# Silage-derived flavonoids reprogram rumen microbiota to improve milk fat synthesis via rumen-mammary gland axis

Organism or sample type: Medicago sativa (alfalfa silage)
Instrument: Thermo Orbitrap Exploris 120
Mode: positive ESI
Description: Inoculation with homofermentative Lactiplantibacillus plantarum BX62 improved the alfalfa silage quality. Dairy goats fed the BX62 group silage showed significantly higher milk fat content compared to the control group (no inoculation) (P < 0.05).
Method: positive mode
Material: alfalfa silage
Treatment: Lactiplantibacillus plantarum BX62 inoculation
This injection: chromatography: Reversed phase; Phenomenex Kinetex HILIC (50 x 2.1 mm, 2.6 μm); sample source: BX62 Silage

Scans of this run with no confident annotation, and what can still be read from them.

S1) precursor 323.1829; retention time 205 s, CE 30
69.070 4 C5H9+
81.070 6 C6H9+
93.070 3 C7H9+
95.086 4 C7H11+
107.085 3 C8H11+
109.065 2 C7H9O+
109.101 3 C8H13+
121.101 3 C9H13+
123.117 4 C9H15+
133.101 2 C10H13+ loss of C6H15NaO5
177.055 3
222.185 2
305.172 4 C16H26NaO4+ loss of H2O
323.183 100 C16H28NaO5+ (precursor)
Best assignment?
Likely formula C16H28O5 ([M+Na]+, ion C16H28NaO5+).

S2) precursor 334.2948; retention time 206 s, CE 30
70.065 2 C4H8N+
88.076 2 C4H10NO+
102.091 1
130.065 3
132.102 2 C6H14NO2+
146.118 2 C7H16NO2+ loss of C11H24O2
228.232 14 C14H30NO+ loss of C4H10O3
229.235 1
272.258 30 C16H34NO2+ loss of C2H6O2
273.262 3
291.146 1
316.284 1 C18H38NO3+ loss of H2O
319.040 1
334.294 100 C18H40NO4+ (precursor)
Identity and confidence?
[M+H]+ of C18H39NO4; probably 2-[2-[decyl-[2-(2-hydroxyethoxy)ethyl]amino]ethoxy]ethanol, CCCCCCCCCCN(CCOCCO)CCOCCO or a near isomer. Likely class: Organonitrogen compounds.
Structure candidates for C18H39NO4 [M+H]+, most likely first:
- 2-[2-[decyl-[2-(2-hydroxyethoxy)ethyl]amino]ethoxy]ethanol, CCCCCCCCCCN(CCOCCO)CCOCCO: 72%
- none of these: 28%

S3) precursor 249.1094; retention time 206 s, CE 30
69.070 1 C5H9+ loss of C7H9NaO4
81.033 1 C5H5O+ loss of C7H13NaO3
81.070 3 C6H9+ loss of C6H9NaO4
93.070 2 C7H9+ loss of C5H9NaO4
95.085 2 C7H11+ loss of C5H7NaO4
107.085 2 C8H11+ loss of C4H7NaO4
109.101 2 C8H13+ loss of C4H5NaO4
119.085 1 C9H11+ loss of C3H7NaO4
121.101 2 C9H13+ loss of C3H5NaO4
135.116 1 C10H15+ loss of C2H3NaO4
145.101 2 C11H13+ loss of CH5NaO4
163.112 1 C11H15O+ loss of CH3NaO3
233.154 2
249.110 100 C12H18NaO4+ (precursor)
Annotation?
Likely formula C12H18O4 ([M+Na]+, ion C12H18NaO4+).

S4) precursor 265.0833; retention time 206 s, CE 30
69.070 18 C5H9+ loss of C7H9KO4
81.070 25 C6H9+ loss of C6H9KO4
93.070 19 C7H9+ loss of C5H9KO4
95.086 24 C7H11+ loss of C5H7KO4
107.086 22 C8H11+ loss of C4H7KO4
121.101 18 C9H13+ loss of C3H5KO4
122.071 100
131.086 17 C10H11+ loss of C2H7KO4
144.048 27
145.101 16 C11H13+ loss of CH5KO4
149.096 24 C10H13O+ loss of C2H5KO3
229.159 19
247.170 47
265.082 17 C12H18KO4+ (precursor)
What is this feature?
Likely formula C12H18O4 ([M+K]+, ion C12H18KO4+). Another ion of the same compound would help confirm this.

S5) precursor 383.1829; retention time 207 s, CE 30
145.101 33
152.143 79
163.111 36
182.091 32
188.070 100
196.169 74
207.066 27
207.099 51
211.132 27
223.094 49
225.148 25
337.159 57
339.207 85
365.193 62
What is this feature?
Composition C18H32KO6+; not identified further. Another ion of the same compound would help confirm this. The spectrum may be mixed.

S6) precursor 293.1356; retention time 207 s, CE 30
81.070 11 C6H9+
93.070 5 C7H9+
95.049 5 C6H7O+ loss of C8H15NaO4
95.085 7 C7H11+ loss of C7H11NaO5
107.086 6 C8H11+ loss of C6H11NaO5
109.065 10 C7H9O+ loss of C7H13NaO4
119.085 5 C9H11+ loss of C5H11NaO5
121.101 4 C9H13+ loss of C5H9NaO5
132.080 12
133.101 4 C10H13+ loss of C4H9NaO5
136.062 4
178.086 10
275.200 24
293.136 100 C14H22NaO5+ (precursor)
What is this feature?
Tentative composition C14H22NaO5+.

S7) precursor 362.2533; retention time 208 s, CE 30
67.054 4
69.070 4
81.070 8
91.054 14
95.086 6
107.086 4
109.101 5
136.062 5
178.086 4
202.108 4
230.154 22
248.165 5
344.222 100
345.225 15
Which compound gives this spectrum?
Composition C18H36NO6+; not identified further. A better scan would help confirm this.

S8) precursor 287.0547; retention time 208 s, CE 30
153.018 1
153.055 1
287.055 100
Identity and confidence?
Composition C15H11O6+; not identified further.

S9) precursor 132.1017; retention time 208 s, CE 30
44.050 1
69.070 1
86.096 100 C5H12N+ loss of CH2O2
87.100 4
91.054 3
105.070 10
132.102 11 C6H14NO2+ (precursor)
Annotation?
Tentatively Leucine, CC(C)CC(N)C(=O)O or a related isomer (C6H13NO2, [M+H]+). Likely class: Carboxylic acids and derivatives.
Structure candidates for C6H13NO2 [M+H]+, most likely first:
- Leucine, CC(C)CC(N)C(=O)O: 61%
- Isoleucine, CCC(C)C(N)C(=O)O: 5%
- none of these: 34%

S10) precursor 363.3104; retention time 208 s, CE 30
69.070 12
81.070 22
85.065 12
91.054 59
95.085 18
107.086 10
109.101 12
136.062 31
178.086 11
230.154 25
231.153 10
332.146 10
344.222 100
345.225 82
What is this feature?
Tentative composition C20H43O5+. This spectrum alone may not be enough to confirm it.

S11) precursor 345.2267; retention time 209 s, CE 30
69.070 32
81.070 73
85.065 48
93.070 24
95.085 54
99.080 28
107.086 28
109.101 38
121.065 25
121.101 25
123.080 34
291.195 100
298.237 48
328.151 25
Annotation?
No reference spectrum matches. No formula scored well. Neutral losses: 3 H2O to 291.195. Low-mass fragments fit 123.080 C8H11O+, 121.101 C9H13+, 121.065 C8H9O+, 109.101 C8H13+, 107.086 C8H11+, 99.080 C6H11O+, 95.085 C7H11+, 93.070 C7H9+, 85.065 C5H9O+, 81.070 C6H9+, 69.070 C5H9+.

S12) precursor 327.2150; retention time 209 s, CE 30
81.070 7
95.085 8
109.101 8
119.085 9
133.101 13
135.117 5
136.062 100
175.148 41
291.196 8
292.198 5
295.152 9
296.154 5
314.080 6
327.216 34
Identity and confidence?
Tentative composition C18H31O5+. A better scan would help confirm this. Much of the strong signal is not assigned to this ion.

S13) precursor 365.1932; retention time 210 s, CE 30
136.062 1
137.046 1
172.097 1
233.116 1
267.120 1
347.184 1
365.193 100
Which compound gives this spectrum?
Composition C18H30NaO6+; not identified further. A better scan would help confirm this.

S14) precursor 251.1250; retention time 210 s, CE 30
67.054 1 C5H7+ loss of C7H13NaO4
81.070 1 C6H9+ loss of C6H11NaO4
93.070 1 C7H9+ loss of C5H11NaO4
95.085 1 C7H11+ loss of C5H9NaO4
97.065 1 C6H9O+ loss of C6H11NaO3
107.086 1 C8H11+ loss of C4H9NaO4
109.101 1 C8H13+ loss of C4H7NaO4
121.101 1 C9H13+ loss of C3H7NaO4
147.116 1 C11H15+ loss of CH5NaO4
251.125 100 C12H20NaO4+ (precursor)
Best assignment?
Likely the lipid FA 12:2;O2 (C12H20O4, [M+Na]+). Another ion of the same compound would help confirm this.

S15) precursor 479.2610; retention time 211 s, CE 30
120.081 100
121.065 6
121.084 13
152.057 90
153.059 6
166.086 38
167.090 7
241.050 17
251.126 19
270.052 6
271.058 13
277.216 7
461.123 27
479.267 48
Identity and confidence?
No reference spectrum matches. No formula scored well. Low-mass fragments fit 166.086 C9H12NO2+, 121.065 C8H9O+, 120.081 C8H10N+.

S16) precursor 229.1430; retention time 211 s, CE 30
81.070 19 C6H9+ loss of C6H12O4
105.070 10 C8H9+ loss of C4H12O4
119.085 10 C9H11+ loss of C3H10O4
121.101 10 C9H13+ loss of C3H8O4
123.117 20 C9H15+ loss of C3H6O4
147.117 73 C11H15+ loss of CH6O4
148.120 24
157.101 14 C12H13+ loss of H8O4
165.127 40 C11H17O+ loss of CH2O2 + H2O
166.131 13
175.112 20 C12H15O+ loss of 3 H2O
193.122 12 C12H17O2+ loss of 2 H2O
211.133 14 C12H19O3+ loss of H2O
229.143 100 C12H21O4+ (precursor)
What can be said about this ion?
Likely the lipid FA 12:2;O2 (C12H20O4, [M+H]+).

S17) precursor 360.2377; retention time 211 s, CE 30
81.070 19 C6H9+
86.096 39
93.070 14 C7H9+
120.081 14
132.102 48
166.053 17
166.086 17 C9H12NO2+ loss of C9H22O4
182.043 15
185.117 22 C10H17O3+ loss of C8H17NO3
217.122 18
235.133 44
296.187 20
325.201 100 C18H29O5+ loss of H2O + NH3
346.068 22
Which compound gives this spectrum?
Tentative composition C18H34NO6+.

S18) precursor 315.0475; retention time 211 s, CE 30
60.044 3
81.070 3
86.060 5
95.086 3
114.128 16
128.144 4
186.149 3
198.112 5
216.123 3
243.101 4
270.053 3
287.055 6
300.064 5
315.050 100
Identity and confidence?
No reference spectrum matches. No formula scored well. Low-mass fragments fit 114.128 C7H16N+, 95.086 C7H11+, 86.060 C4H8NO+, 81.070 C6H9+, 60.044 C2H6NO+.

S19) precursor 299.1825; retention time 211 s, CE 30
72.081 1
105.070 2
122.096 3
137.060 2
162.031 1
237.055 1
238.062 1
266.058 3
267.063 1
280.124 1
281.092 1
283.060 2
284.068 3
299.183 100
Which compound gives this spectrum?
Tentative composition C14H28NaO5+. Another ion of the same compound would help confirm this.

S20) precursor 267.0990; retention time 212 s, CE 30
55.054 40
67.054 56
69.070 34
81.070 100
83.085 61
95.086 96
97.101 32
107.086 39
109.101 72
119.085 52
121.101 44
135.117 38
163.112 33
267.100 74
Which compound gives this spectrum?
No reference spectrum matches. No formula scored well. Low-mass fragments fit 163.112 C11H15O+, 121.101 C9H13+, 119.085 C9H11+, 109.101 C8H13+, 107.086 C8H11+, 97.101 C7H13+, 95.086 C7H11+, 83.085 C6H11+, 81.070 C6H9+, 69.070 C5H9+, 67.054 C5H7+, 55.054 C4H7+.

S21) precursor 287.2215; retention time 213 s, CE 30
69.070 49 C5H9+
81.070 100 C6H9+
93.070 55 C7H9+ loss of C9H22O4
95.085 79 C7H11+ loss of C9H20O4
109.101 65 C8H13+ loss of C8H18O4
121.101 42 C9H13+ loss of C7H18O4
123.117 44 C9H15+ loss of C7H16O4
133.101 55 C10H13+ loss of C6H18O4
147.117 46 C11H15+ loss of C5H16O4
153.055 77
163.039 80
263.106 41
269.080 63
269.229 40
What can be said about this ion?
Likely formula C16H30O4 ([M+H]+, ion C16H31O4+). The spectrum may be mixed.

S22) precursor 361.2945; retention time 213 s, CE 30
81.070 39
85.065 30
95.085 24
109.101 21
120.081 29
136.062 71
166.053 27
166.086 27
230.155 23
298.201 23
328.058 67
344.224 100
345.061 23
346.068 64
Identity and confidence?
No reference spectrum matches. No formula scored well. Low-mass fragments fit 136.062 C5H6N5+, 120.081 C8H10N+, 109.101 C8H13+, 95.085 C7H11+, 85.065 C5H9O+, 81.070 C6H9+.

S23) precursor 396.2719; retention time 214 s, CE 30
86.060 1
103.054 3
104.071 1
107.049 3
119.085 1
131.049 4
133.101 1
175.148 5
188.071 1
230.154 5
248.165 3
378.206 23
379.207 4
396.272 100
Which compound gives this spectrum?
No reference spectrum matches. No formula scored well. Low-mass fragments fit 107.049 C7H7O+, 103.054 C8H7+.

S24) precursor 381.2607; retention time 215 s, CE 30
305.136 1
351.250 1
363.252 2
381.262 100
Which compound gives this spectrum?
Tentative composition C20H38NaO5+.

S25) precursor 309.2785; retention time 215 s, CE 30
69.070 47 C5H9+
81.070 81 C6H9+
83.085 30 C6H11+
93.070 32 C7H9+
95.085 66 C7H11+
107.085 42 C8H11+
109.065 31 C7H9O+
109.101 39 C8H13+
111.080 32 C7H11O+ loss of C13H26O
121.101 35 C9H13+ loss of C11H24O2
123.117 30 C9H15+ loss of C11H22O2
263.201 29
273.185 48
291.195 100
What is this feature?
Composition C20H37O2+; not identified further. The spectrum may be mixed.

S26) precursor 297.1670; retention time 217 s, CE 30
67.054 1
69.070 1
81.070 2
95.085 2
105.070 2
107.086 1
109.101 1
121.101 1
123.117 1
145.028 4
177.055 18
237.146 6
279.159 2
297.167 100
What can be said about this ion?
Composition C14H26NaO5+; not identified further. Another ion of the same compound would help confirm this.

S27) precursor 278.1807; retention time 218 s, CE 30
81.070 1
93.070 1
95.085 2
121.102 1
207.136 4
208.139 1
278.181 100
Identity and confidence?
Tentative composition C15H26NaO3+. What was isolated is the M+1 isotope of that ion.

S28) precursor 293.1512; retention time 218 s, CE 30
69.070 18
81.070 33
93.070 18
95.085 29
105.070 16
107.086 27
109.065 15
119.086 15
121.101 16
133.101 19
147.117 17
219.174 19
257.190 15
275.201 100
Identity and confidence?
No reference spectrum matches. No formula scored well. Low-mass fragments fit 147.117 C11H15+, 133.101 C10H13+, 121.101 C9H13+, 119.086 C9H11+, 109.065 C7H9O+, 107.086 C8H11+, 105.070 C8H9+, 95.085 C7H11+, 93.070 C7H9+, 81.070 C6H9+, 69.070 C5H9+. The spectrum may be mixed.

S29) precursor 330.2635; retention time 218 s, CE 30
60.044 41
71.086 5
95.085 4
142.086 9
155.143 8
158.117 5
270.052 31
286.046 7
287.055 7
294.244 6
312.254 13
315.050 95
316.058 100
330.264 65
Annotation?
Tentative composition C18H36NO4+. Much of the strong signal is not assigned to this ion.
